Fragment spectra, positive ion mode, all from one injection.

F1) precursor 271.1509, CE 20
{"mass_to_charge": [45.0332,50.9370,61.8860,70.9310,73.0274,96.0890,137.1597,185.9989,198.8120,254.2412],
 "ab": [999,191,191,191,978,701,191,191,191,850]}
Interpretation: Fragments with one fitting formula: 73.0274 C3H5O2+, 45.0332 C2H5O+. No formula scored well. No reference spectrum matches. tR 36 s.

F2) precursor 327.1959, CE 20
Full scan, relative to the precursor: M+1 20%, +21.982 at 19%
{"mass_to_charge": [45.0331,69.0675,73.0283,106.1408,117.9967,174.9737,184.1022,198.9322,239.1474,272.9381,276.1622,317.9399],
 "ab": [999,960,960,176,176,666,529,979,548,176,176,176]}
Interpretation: Fragments with one fitting formula: 73.0283 C3H5O2+, 45.0331 C2H5O+. No formula scored well. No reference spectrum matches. tR 36 s.

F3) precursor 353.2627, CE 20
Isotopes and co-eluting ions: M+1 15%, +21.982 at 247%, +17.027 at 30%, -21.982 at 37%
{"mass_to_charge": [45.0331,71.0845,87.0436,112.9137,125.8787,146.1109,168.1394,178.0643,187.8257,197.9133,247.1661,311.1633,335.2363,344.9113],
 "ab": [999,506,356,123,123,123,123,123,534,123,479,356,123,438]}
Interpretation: Fragments with one fitting formula: 168.1394 C10H18NO+, 87.0436 C4H7O2+, 71.0845 C5H11+, 45.0331 C2H5O+. No formula scored well. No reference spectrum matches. tR 36 s.

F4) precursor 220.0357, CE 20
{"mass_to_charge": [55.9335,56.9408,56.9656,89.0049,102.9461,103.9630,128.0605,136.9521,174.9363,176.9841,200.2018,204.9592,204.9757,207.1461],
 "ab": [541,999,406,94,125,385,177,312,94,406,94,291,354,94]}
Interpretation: Likely inorganic or metal-containing ion. tR 36 s.

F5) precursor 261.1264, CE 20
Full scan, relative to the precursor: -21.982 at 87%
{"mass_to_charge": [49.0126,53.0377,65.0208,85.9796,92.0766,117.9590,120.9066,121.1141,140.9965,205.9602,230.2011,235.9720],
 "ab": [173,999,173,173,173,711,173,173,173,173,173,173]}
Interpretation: Ion formula probably C10H22NaO6+. This ion alone may not settle the call. Much of the strong signal is not assigned to this ion. tR 37 s.

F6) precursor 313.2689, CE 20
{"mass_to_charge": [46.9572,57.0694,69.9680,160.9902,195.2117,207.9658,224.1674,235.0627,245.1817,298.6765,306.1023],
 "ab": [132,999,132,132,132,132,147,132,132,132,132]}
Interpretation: Fragments with one fitting formula: 57.0694 C4H9+. Candidate ion formulas, none certain: C19H37O3+ (score 0.10, explains 29%). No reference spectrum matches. tR 37 s.

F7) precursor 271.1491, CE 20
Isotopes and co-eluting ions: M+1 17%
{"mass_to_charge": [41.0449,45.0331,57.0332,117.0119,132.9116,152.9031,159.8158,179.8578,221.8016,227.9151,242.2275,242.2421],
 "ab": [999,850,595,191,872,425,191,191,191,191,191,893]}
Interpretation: Fragments with one fitting formula: 57.0332 C3H5O+, 45.0331 C2H5O+. No formula scored well. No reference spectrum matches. tR 37 s.

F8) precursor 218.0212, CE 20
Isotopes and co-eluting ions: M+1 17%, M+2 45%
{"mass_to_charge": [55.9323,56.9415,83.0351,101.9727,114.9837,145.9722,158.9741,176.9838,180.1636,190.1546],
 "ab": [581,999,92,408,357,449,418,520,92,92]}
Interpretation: Likely inorganic or metal-containing ion. tR 37 s.

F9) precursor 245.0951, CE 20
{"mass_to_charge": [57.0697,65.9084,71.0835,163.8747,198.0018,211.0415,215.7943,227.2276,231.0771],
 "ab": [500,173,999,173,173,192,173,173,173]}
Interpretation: Fragments with one fitting formula: 71.0835 C5H11+, 57.0697 C4H9+. Candidate ion formulas, none certain: C18H13O+ (score 0.63, explains 46%). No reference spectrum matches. The spectrum may be mixed. tR 37 s.

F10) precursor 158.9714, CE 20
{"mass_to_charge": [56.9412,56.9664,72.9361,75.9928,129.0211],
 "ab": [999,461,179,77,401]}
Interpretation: Likely inorganic or metal-containing ion. tR 37 s.

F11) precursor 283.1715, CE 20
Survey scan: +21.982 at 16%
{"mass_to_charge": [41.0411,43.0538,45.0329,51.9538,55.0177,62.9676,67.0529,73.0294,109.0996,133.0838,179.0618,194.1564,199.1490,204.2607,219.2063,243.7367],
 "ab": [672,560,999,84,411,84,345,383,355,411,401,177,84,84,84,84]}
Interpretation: Fragments with one fitting formula: 73.0294 C3H5O2+, 55.0177 C3H3O+, 45.0329 C2H5O+, 43.0538 C3H7+. No formula scored well. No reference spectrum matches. tR 38 s.

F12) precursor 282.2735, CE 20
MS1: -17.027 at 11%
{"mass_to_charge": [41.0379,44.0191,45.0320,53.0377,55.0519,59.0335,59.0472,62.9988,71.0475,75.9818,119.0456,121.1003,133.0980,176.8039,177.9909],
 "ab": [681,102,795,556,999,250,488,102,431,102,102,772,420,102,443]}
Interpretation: Fragments with one fitting formula: 59.0472 C3H7O+, 45.0320 C2H5O+, 41.0379 C3H5+. No formula scored well. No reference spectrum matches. tR 38 s.

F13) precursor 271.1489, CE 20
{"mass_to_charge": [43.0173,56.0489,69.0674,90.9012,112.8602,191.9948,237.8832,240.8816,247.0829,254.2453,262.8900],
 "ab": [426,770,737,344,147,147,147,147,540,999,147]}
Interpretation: Fragments with one fitting formula: 56.0489 C3H6N+, 43.0173 C2H3O+. No formula scored well. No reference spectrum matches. tR 38 s.

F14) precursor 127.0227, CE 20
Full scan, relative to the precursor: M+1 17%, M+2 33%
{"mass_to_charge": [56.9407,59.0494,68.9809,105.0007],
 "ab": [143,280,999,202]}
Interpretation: Likely magnesium adduct ion: MgC4H7O3+. This scan alone may not settle the call. tR 39 s.

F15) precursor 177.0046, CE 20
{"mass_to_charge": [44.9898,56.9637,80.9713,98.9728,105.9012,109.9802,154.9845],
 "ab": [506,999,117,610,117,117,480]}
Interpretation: Likely inorganic or metal-containing ion. tR 39 s.

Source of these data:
Source: Homo sapiens
MS platform: Bruker TIMS tof MS
Preparation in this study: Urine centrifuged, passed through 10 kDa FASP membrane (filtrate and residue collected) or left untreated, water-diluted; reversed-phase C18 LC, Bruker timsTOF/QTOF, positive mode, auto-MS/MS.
Material: urine
Extract: FASP filtrate
This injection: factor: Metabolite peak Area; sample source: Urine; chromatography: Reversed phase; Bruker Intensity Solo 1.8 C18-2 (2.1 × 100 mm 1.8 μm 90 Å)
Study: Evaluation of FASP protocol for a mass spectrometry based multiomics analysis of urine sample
